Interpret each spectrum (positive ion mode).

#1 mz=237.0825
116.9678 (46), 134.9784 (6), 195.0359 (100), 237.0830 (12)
Probably not a sample metabolite as such: calcium adduct ion, CaC8H21O3S+. (p = 0.93). RT = 64.4 min

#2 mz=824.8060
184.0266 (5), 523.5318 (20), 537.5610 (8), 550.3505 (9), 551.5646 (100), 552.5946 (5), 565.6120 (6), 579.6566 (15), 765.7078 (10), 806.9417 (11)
Tentative composition C52H106NO5+. This scan alone may not settle the call. (p = 0.75). RT = 72.7 min.
Assigned peaks: 537.5610 C36H73O2+

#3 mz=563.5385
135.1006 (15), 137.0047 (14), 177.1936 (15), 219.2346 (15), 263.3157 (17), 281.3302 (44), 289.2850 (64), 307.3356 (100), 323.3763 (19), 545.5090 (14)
Tentative composition C37H71O3+. Much of the strong signal is not assigned to this ion. RT = 73.0 min

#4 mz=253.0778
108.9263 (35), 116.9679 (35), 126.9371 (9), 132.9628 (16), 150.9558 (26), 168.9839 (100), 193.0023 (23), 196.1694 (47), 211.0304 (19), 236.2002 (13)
Mass differences fit C3H6 to 211.0304. RT = 81.1 min

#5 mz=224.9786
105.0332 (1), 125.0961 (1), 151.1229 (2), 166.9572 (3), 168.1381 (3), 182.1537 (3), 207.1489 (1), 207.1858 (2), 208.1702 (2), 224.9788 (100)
No confident match or formula. RT = 85.8 min

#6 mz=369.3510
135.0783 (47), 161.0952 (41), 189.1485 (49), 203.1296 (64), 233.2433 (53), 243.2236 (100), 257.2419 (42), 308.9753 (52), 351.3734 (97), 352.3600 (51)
The ion is C27H45+. This scan alone may not settle the call. Much of the strong signal is not assigned to this ion. RT = 77.0 min

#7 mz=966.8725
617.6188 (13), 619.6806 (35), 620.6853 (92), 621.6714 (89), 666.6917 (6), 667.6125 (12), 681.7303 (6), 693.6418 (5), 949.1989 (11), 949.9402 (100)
Tentative composition C63H114NO5+. The selected precursor is its M+2 isotope peak. RT = 72.7 min

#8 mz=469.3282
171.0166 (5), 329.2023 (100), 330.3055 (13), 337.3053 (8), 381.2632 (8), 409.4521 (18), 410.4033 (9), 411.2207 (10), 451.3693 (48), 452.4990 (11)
Tentative composition C28H46NaO4+. Another ion of the same compound would help confirm this. RT = 88.2 min

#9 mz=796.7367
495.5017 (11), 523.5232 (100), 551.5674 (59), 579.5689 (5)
The ion is C49H98NO6+. This scan alone may not settle the call. Much of the strong signal is not assigned to this ion. RT = 70.5 min

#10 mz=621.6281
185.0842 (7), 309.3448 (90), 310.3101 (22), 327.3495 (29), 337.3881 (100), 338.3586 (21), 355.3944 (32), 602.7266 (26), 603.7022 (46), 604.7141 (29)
The ion is C40H81N2O2+. This scan alone may not settle the call. Much of the strong signal is not assigned to this ion. RT = 64.8 min

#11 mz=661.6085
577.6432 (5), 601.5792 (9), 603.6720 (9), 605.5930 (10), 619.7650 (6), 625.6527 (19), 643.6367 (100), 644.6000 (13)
Reads as inorganic or metal-containing ion. (p = 0.65). RT = 68.2 min

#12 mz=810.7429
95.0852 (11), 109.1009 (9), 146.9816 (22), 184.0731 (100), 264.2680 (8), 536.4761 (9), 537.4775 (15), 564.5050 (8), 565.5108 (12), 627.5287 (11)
Fragments with one fitting formula: 109.1009 C8H13+, 95.0852 C7H11+. RT = 70.1 min

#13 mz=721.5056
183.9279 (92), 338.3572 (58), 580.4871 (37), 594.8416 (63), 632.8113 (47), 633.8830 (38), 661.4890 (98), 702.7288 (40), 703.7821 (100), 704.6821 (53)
Mass differences fit C2H8NO4P to 580.4871. RT = 77.9 min

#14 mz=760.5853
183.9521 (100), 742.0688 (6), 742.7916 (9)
The ion is C42H83NO8P+. This scan alone may not settle the call. Much of the strong signal is not assigned to this ion. RT = 83.4 min

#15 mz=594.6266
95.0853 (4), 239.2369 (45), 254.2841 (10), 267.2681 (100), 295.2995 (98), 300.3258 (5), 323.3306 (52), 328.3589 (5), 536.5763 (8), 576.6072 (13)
Ranked ion formulas (unconfirmed): C38H80N3O+ 0.09. RT = 65.3 min

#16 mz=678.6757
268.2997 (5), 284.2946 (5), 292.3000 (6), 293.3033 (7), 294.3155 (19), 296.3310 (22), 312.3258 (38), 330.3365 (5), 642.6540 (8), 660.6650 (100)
Tentatively the lipid Cer 44:1;O2 (C44H87NO3, [M+H]+). (p = 0.65). RT = 66.0 min.
Assigned peaks: 268.2997 C18H38N+; 284.2946 C18H38NO+; 292.3000 C20H38N+; 294.3155 C20H40N+; 296.3310 C20H42N+; 312.3258 C20H42NO+; 330.3365 C20H44NO2+; 642.6540 C44H84NO+ (loss of 2 H2O); 660.6650 C44H86NO2+ (loss of H2O)

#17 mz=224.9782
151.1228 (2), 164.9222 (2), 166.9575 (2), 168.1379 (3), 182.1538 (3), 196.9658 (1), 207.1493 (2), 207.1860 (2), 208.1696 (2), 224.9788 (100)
Not annotated. RT = 79.9 min

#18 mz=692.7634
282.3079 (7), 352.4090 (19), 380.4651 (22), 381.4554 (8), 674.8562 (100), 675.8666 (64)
Reads as inorganic or metal-containing ion. This scan alone may not settle the call. (p = 0.55). RT = 75.0 min

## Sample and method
Organism: Homo sapiens
Instrument: LTQ Orbitrap Velos
Preparation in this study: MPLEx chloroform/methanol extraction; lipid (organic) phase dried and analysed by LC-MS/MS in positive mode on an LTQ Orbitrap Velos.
This injection: time: 18 hours; treatment: mock infection; material: Calu-3 2B4 cells; method: lipidomics, positive mode
Dataset: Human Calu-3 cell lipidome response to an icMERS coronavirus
